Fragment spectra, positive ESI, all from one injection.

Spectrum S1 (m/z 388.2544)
88.105 6
89.060 100 C4H9O2+ (piece *CCOCCO)
133.086 33 C6H13O3+ (piece *CCOCCOCCO)
137.168 6
172.876 5
177.112 10 C8H17O4+ (piece *CCOCCOCCOCCO)
224.147 7
224.169 13
ID: [M+NH4]+ of C16H34O9, probably Octaethylene glycol, OCCOCCOCCOCCOCCOCCOCCOCCO. Likely class: Organooxygen compounds. (p = 0.89). Elutes at 1.7 min.
Ranked candidates for C16H34O9 [M+NH4]+: 89% Octaethylene glycol, OCCOCCOCCOCCOCCOCCOCCOCCO; 11% not listed

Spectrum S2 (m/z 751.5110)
293.184 7
303.330 9
376.209 8
376.260 100 C21H34N3O3+
ID: Best ion formula, uncertain: C42H67N6O6+. A better scan would help confirm this. (p = 0.79). Elutes at 5.0 min.

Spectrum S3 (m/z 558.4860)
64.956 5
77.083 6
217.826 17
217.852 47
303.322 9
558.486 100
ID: The ion is C34H65NNaO3+. This ion alone may not settle the call. Elutes at 7.4 min.

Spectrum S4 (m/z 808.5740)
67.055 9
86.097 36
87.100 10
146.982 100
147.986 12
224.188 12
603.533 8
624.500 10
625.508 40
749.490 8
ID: A weak lead: PC O-36:4;O, C44H82NO8P, [M+Na]+. The selected precursor is its M+2 isotope peak. (p = 0.58). Elutes at 7.5 min.

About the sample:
The study covers: Botrytis cinerea, Bacillus subtilis
Mass spectrometer: Q Exactive HF
Method: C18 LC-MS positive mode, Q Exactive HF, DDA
Dataset: Botrytis-Bacillus - Interaction
